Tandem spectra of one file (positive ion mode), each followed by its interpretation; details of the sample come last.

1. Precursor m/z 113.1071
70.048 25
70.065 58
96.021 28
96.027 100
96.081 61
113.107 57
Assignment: Ion C6H13N2+, likely [M+H]+ of C6H12N2; structure open. Elutes at 339 s.

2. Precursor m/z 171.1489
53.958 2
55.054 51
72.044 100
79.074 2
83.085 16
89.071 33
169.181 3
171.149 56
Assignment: Likely 3-Cyclohexyl-1,1-dimethylurea, CN(C)C(=O)NC1CCCCC1 (C9H18N2O, [M+H]+). Estimated probability 0.71. Elutes at 340 s.
Peak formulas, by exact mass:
  55.054 = C4H7+
  72.044 = C3H6NO+ (loss of C6H13N)
  83.085 = C6H11+ (piece *C1CCCCC1)
  89.071 = C3H9N2O+ (loss of C6H10)
  171.149 = C9H19N2O+ precursor
Candidates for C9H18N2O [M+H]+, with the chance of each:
  3-Cyclohexyl-1,1-dimethylurea, CN(C)C(=O)NC1CCCCC1: 71%
  other: 29%

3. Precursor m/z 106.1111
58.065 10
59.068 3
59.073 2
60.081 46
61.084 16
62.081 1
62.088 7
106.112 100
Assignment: Small ions: 60.081 C3H10N+. Elutes at 323 s.

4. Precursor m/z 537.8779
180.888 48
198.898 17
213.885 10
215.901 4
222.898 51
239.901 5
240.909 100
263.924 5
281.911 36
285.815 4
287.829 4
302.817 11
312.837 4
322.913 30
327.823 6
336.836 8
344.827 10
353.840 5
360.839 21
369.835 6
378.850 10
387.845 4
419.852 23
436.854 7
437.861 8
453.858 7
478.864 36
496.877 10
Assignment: Likely inorganic or metal-containing ion. Estimated probability 0.80. Elutes at 356 s.

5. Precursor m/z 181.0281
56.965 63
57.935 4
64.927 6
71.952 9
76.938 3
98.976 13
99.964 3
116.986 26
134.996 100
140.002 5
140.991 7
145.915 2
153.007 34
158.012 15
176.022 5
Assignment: Probably not a sample metabolite as such: calcium adduct ion, CaC6H9N2O2+. Estimated probability 0.56. Elutes at 333 s.

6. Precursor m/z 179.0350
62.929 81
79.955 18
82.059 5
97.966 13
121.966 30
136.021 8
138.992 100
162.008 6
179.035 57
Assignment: Likely inorganic or metal-containing ion. Estimated probability 0.80. Elutes at 351 s.

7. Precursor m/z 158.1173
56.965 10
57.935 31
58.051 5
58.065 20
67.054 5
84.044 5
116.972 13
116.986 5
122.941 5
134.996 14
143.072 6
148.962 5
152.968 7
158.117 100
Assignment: Ion C8H16NO2+, likely [M+H]+ of C8H15NO2; structure open. Elutes at 362 s.

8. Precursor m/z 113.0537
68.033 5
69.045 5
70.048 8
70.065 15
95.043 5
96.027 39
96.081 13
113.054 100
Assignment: Composition C4H6N3O+; not identified further. What was isolated is the M+1 isotope of that ion. Elutes at 346 s.

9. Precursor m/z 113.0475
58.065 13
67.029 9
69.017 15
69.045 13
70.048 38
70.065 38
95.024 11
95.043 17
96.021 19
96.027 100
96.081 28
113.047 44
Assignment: Neutral losses: NH3 to 96.021. Small ions: 69.045 C3H5N2+, 67.029 C3H3N2+. Elutes at 342 s.

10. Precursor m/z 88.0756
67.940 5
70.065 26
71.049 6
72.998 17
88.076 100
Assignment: Ion C4H10NO+, likely [M+H]+ of C4H9NO; structure open. Estimated probability 0.89. Elutes at 361 s.
Peak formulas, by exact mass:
  70.065 = C4H8N+ (loss of H2O)
  71.049 = C4H7O+ (loss of NH3)
  88.076 = C4H10NO+ precursor
Candidates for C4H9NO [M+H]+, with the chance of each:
  3-aminobut-3-en-2-ol, C=C(N)C(C)O: 23%
  2-(1-Aziridinyl)ethanol, OCCN1CC1: 8%
  1-[(2R)-aziridin-2-yl]ethanol, CC(O)C1CN1: 7%
  other: 62%

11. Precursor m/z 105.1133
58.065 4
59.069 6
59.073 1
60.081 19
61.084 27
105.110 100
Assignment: Small ions: 60.081 C3H10N+, 58.065 C3H8N+. Elutes at 315 s.

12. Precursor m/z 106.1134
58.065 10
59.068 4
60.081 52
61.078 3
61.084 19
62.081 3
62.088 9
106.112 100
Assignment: Likely Choline, C[N+](C)(C)CCO (C5H14NO, [M]+). Class: Organonitrogen compounds. What was isolated is the M+2 isotope of that ion. Estimated probability 0.86. Elutes at 316 s.

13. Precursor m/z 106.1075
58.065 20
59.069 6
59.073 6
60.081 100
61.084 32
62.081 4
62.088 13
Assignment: No annotation. Elutes at 321 s.

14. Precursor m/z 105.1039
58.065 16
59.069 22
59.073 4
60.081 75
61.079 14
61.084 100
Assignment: Small ions: 60.081 C3H10N+, 58.065 C3H8N+. Elutes at 322 s.

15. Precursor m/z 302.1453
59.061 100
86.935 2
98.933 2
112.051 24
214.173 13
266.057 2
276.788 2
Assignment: Small ions: 112.051 C4H6N3O+, 59.061 C2H7N2+. Tentative formulas, best first: C11H20N5O5+ 0.46. Elutes at 337 s.

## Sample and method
Mass spectrometer: Q Exactive
Study design: Beer samples from 29 beers were analyzed in replicates by untargeted LC-MS metabolomics as part of a course. This run is a pooled MS2 quality control sample in positive mode.
Method: positive mode, MS2
Run type: pooled QC
Project: "BeerOmics" Cold Spring Harbor metabolomics course
Accession: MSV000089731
